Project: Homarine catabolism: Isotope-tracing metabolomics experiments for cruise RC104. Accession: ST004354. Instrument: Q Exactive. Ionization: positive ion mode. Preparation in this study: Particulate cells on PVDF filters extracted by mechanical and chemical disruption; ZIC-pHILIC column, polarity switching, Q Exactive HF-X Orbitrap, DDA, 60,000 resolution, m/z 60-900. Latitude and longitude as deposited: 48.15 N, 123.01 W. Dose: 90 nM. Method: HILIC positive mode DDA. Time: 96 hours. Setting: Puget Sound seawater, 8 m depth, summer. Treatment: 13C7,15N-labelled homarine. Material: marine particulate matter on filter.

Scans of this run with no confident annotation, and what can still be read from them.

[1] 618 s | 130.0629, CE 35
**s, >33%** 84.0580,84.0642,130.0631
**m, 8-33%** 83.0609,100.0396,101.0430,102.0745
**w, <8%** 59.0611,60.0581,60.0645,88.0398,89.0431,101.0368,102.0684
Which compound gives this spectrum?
Losses from the precursor: CH2O2 to 84.0580. Fragments with one fitting formula: 100.0396 C4H6NO2+, 88.0398 C3H6NO2+, 83.0609 C4H7N2+. No formula scored well. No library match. The spectrum may be mixed.

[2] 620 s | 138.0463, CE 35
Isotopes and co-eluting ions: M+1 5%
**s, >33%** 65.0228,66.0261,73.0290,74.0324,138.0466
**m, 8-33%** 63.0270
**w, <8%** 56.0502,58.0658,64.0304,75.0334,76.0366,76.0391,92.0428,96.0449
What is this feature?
Fragments with one fitting formula: 76.0391 C2H6NO2+. No formula scored well. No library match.

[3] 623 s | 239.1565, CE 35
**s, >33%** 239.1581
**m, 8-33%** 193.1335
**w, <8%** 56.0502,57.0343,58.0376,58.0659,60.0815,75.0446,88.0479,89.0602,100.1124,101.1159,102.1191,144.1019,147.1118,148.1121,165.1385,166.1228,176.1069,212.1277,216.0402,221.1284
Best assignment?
Fragments with one fitting formula: 165.1385 C10H17N2+, 148.1121 C10H14N+, 100.1124 C6H14N+. No formula scored well. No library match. The spectrum may be mixed.

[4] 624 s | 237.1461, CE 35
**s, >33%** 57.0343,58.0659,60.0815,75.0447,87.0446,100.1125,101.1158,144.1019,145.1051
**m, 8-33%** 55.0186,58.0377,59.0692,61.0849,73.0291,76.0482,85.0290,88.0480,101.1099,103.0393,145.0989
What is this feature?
Fragments with one fitting formula: 144.1019 C7H14NO2+, 103.0393 C4H7O3+, 100.1125 C6H14N+, 87.0446 C4H7O2+, 85.0290 C4H5O2+, 75.0447 C3H7O2+, 73.0291 C3H5O2+. Often a marker: 85.0290 (the acylcarnitine marker); isomers are possible. No formula scored well. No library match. The spectrum may be mixed.

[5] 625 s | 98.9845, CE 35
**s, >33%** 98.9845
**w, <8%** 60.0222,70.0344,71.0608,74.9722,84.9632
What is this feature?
Ion formula H4O4P+; adduct and structure open. May be an in-source fragment.

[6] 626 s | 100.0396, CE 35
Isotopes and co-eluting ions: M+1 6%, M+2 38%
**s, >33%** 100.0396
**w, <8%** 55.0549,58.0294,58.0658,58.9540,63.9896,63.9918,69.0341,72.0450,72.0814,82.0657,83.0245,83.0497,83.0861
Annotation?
Ion formula C4H6NO2+; adduct and structure open. May be an in-source fragment.

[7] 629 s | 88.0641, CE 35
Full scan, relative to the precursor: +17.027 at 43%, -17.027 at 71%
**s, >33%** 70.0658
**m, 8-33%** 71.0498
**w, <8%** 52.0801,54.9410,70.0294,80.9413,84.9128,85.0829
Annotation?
No formula scored well. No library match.

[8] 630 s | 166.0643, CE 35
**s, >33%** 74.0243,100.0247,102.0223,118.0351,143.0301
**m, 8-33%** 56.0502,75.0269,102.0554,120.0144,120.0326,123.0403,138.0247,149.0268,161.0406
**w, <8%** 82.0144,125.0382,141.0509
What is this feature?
Fragments with one fitting formula: 102.0554 C4H8NO2+, 74.0243 C2H4NO2+. No formula scored well. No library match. The spectrum may be mixed.

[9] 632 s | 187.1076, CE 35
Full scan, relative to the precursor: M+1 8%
**s, >33%** 187.1076 [precursor]
**w, <8%** 58.0659 [C3H8N+],59.0737,170.1176
Identity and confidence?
Ion C8H15N2O3+, likely [M]+ of C8H15N2O3; structure open. Estimated probability 0.75.
Possible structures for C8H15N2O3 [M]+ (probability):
- C[N+](C)(C)N1C(=O)CCC1C(=O)O (in silico) 0.16
- not listed 0.84

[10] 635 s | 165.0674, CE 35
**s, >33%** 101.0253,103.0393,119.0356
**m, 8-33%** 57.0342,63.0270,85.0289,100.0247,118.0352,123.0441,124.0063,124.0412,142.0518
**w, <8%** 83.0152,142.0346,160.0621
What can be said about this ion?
Fragments with one fitting formula: 123.0441 C7H7O2+, 85.0289 C4H5O2+. No formula scored well. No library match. The spectrum may be mixed.

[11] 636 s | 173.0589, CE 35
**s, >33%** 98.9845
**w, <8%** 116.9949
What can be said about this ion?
Ion formula C3H13N2O4S+; adduct and structure open. Another ion of the same compound would help confirm this. Some main peaks are unassigned, so the spectrum may be mixed. The spectrum may be mixed.

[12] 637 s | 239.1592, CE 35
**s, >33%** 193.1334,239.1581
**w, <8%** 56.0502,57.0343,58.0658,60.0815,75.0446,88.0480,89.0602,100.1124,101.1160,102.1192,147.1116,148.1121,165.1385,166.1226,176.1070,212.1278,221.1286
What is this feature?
Fragments with one fitting formula: 165.1385 C10H17N2+, 148.1121 C10H14N+, 100.1124 C6H14N+, 89.0602 C4H9O2+. No formula scored well. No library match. The spectrum may be mixed.

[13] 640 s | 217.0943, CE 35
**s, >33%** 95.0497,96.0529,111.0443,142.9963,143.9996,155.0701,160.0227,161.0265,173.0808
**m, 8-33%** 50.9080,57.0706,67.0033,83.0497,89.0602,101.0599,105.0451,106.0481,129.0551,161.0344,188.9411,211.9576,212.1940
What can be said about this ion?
Fragments with one fitting formula: 155.0701 C8H11O3+, 111.0443 C6H7O2+, 105.0451 C6H5N2+, 101.0599 C5H9O2+, 95.0497 C6H7O+, 89.0602 C4H9O2+, 83.0497 C5H7O+. No formula scored well. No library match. The spectrum may be mixed.

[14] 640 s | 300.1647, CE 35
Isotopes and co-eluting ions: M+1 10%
**s, >33%** 91.0395 [C3H7O3+],93.0551 [C3H9O3+],163.0601 [C6H11O5+],300.1658 [precursor]
Annotation?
Tentative composition C11H26NO8+. The call may need more than this one scan. Estimated probability 0.75.
Possible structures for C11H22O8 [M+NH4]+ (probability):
- COCCOCCOC1OC(CO)C(O)C(O)C1O (in silico) 0.13
- not listed 0.87

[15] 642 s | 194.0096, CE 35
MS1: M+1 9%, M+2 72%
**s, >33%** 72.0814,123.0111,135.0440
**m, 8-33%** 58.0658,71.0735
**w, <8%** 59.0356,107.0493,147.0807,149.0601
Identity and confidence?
No formula scored well. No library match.
